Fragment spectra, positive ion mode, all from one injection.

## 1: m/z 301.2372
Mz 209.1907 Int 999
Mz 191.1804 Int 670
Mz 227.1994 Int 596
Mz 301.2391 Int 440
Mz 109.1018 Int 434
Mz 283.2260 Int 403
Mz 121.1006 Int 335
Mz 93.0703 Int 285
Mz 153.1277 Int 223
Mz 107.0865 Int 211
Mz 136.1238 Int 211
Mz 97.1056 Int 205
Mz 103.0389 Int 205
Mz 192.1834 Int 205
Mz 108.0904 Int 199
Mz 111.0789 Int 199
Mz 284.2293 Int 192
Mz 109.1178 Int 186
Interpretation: C17H33O4+; most likely C17H32O4 as [M+H]+. No structure assigned. Likely class: Glycerolipids. Estimated probability 0.79. Eluted at 366 s.
Fragment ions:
m/z 93.0703 C7H9+
m/z 103.0389 C4H7O3+
m/z 107.0865 C8H11+
m/z 109.1018 C8H13+
m/z 111.0789 C7H11O+
m/z 121.1006 C9H13+
m/z 153.1277 C10H17O+
m/z 191.1804 C14H23+
m/z 209.1907 C14H25O+
m/z 227.1994 C14H27O2+
m/z 283.2260 C17H31O3+
m/z 301.2391 precursor

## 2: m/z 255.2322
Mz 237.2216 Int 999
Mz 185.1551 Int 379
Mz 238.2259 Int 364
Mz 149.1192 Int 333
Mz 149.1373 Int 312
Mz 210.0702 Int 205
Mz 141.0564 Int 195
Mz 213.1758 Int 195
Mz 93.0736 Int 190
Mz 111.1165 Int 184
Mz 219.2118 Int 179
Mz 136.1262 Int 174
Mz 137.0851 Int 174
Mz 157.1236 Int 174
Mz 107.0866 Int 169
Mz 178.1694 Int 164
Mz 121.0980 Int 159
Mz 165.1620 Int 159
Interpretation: The ion is C16H31O2+. Eluted at 364 s.

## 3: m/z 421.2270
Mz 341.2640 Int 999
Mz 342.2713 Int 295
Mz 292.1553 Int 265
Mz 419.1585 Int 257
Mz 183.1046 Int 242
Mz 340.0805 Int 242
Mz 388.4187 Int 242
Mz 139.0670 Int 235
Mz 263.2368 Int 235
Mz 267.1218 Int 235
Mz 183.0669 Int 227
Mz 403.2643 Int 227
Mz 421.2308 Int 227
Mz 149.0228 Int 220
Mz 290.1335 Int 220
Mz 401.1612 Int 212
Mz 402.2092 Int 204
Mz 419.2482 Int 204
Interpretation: Ion formula probably C18H39NaO7P+. This scan alone may not settle the call. Eluted at 369 s.

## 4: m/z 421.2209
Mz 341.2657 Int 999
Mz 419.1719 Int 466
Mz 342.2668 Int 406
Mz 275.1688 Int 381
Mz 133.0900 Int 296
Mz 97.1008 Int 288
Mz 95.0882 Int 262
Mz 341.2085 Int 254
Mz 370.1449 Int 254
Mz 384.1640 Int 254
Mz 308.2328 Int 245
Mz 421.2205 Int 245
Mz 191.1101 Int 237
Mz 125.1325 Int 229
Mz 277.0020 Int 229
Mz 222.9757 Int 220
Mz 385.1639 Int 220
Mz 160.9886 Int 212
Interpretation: The ion is C18H38NaO7S+. This scan alone may not settle the call. Much of the strong signal is not assigned to this ion. Eluted at 370 s.

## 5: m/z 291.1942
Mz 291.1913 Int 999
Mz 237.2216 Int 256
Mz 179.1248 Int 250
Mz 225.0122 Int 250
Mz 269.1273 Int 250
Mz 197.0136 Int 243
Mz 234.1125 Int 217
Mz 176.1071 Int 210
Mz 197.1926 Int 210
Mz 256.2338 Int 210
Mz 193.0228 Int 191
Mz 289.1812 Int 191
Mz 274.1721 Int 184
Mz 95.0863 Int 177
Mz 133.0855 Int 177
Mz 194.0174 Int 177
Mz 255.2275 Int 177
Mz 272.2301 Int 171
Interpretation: The ion is C16H28NaO3+. This ion alone may not settle the call. Much of the strong signal is not assigned to this ion. Eluted at 359 s.

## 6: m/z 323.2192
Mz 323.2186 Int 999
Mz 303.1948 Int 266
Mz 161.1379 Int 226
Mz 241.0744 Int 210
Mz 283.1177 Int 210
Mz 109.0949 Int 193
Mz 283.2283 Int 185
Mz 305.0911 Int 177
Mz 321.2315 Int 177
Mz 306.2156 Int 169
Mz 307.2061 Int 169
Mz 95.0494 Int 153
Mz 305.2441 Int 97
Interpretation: The ion is C17H32NaO4+. This ion alone may not settle the call. Eluted at 366 s.

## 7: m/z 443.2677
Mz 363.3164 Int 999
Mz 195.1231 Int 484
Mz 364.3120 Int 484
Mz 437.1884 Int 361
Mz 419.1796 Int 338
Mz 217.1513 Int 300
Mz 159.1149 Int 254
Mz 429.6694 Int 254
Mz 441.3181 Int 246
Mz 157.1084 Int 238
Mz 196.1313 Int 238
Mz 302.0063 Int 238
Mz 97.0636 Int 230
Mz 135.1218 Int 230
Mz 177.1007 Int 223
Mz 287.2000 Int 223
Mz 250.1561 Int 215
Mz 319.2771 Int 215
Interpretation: Ion formula probably C20H43O8S+. This scan alone may not settle the call. Much of the strong signal is not assigned to this ion. Eluted at 373 s.

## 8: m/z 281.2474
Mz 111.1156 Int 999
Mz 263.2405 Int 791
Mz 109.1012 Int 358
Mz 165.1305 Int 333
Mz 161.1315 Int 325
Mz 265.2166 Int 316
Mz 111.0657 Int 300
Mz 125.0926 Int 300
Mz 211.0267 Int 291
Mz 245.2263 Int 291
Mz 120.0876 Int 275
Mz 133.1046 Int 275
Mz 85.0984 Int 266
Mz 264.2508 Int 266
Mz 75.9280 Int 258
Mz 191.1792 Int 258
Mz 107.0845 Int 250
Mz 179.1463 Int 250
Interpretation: Ion formula probably C18H33O2+. Eluted at 377 s.

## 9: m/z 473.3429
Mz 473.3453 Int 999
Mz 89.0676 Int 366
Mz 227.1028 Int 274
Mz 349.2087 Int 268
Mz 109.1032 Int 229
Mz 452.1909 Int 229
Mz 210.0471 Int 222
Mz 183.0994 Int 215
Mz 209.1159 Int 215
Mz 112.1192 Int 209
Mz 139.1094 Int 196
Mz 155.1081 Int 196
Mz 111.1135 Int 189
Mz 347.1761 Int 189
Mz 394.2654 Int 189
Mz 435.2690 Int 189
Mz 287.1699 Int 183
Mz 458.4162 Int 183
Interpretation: Ion formula probably C24H50NaO7+. This ion alone may not settle the call. Eluted at 379 s.

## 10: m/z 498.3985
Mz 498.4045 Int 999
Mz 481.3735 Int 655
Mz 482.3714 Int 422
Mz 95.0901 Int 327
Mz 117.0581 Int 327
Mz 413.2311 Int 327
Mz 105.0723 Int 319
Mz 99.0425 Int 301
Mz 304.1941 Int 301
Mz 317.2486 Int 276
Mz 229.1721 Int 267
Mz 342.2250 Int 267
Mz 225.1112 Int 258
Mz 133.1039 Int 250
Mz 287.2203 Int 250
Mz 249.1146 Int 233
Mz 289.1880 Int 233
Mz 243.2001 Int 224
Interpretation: Neutral losses: NH3 to 481.3735. No formula scored well. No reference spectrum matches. Eluted at 376 s.

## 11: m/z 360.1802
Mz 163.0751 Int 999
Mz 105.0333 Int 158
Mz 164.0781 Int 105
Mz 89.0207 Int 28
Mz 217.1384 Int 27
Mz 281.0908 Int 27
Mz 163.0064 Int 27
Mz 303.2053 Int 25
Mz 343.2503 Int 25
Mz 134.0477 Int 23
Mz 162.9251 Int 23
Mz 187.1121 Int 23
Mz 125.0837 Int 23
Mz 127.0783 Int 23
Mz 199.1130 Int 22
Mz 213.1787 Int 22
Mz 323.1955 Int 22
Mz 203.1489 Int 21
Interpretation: Tentatively Di(propylene glycol) dibenzoate, CC(COCC(C)OC(=O)c1ccccc1)OC(=O)c1ccccc1 or a related isomer (C20H22O5, [M+NH4]+). This scan alone may not settle the call. Estimated probability 0.60. Eluted at 365 s.
Structure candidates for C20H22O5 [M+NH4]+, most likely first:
Di(propylene glycol) dibenzoate, CC(COCC(C)OC(=O)c1ccccc1)OC(=O)c1ccccc1, p=0.26
2-(2-benzoyloxypropoxy)propyl benzoate, CC(COC(=O)c1ccccc1)OCC(C)OC(=O)c1ccccc1, p=0.09
2-(1-benzoyloxypropan-2-yloxy)propyl benzoate, CC(COC(=O)c1ccccc1)OC(C)COC(=O)c1ccccc1, p=0.08
3-(3-benzoyloxypropoxy)propyl benzoate, O=C(OCCCOCCCOC(=O)c1ccccc1)c1ccccc1, p=0.06
something else, p=0.51
Fragment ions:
m/z 105.0333 C7H5O+
m/z 163.0751 C10H11O2+

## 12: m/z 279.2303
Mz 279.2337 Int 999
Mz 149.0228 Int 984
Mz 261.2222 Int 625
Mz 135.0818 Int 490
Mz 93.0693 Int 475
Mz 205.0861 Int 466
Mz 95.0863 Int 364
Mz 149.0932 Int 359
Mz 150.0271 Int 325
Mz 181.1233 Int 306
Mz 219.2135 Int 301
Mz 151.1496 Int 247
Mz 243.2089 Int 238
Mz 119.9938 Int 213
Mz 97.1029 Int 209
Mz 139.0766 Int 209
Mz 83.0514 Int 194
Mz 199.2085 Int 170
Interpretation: Ion formula probably C18H31O2+. Much of the strong signal is not assigned to this ion. Eluted at 378 s.

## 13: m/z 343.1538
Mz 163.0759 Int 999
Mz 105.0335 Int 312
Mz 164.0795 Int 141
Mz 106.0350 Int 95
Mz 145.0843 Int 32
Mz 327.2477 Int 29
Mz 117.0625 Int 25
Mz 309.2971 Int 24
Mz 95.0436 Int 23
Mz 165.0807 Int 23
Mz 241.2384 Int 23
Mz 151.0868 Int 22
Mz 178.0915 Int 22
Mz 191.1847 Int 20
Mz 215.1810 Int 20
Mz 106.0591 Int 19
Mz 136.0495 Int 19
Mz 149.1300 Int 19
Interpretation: [M+H]+ of C20H22O5; probably Di(propylene glycol) dibenzoate, CC(COCC(C)OC(=O)c1ccccc1)OC(=O)c1ccccc1 or a near isomer. This scan alone may not settle the call. Estimated probability 0.70. Eluted at 364 s.
Structure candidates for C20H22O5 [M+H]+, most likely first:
Di(propylene glycol) dibenzoate, CC(COCC(C)OC(=O)c1ccccc1)OC(=O)c1ccccc1, p=0.41
2-(2-benzoyloxypropoxy)propyl benzoate, CC(COC(=O)c1ccccc1)OCC(C)OC(=O)c1ccccc1, p=0.07
3-(3-benzoyloxypropoxy)propyl benzoate, O=C(OCCCOCCCOC(=O)c1ccccc1)c1ccccc1, p=0.07
something else, p=0.45
Fragment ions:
m/z 105.0335 C7H5O+
m/z 163.0759 C10H11O2+

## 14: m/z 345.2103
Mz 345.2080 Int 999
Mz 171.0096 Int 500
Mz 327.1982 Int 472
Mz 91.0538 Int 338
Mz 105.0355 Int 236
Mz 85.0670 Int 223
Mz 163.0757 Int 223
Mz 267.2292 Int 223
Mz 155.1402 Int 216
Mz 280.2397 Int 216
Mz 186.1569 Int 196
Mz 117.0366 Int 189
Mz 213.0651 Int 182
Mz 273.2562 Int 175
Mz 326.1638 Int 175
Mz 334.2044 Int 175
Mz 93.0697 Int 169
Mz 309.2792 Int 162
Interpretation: Neutral losses: H2O to 327.1982. Formula candidates: C18H33O4S+ 0.08. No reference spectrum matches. Eluted at 373 s.

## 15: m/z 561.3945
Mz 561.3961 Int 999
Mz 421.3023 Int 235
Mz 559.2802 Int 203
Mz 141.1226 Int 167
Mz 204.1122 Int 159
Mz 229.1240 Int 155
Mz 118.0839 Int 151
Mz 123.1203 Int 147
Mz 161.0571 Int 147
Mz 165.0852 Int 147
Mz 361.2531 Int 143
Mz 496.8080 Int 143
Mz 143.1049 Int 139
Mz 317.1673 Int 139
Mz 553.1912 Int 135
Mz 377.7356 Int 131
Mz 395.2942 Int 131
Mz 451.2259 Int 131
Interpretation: The ion is C28H58NaO9+. This ion alone may not settle the call. Eluted at 380 s.

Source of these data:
Organism: Homo sapiens
Mass spectrometer: maXis
Study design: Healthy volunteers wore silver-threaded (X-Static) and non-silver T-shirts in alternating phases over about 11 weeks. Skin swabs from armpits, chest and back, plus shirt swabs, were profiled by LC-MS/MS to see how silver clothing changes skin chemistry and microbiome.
Preparation in this study: Swabs extracted in 50:50 ethanol-water, dried and resuspended with internal standards; UPLC C18 reverse phase, Maxis Impact II QTOF, positive ESI, data-dependent MS/MS.
Material: skin swab, upper back
Method: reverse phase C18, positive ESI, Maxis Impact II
Time: Week 9
Clinical group: healthy
Dataset: Lululemon clothes study
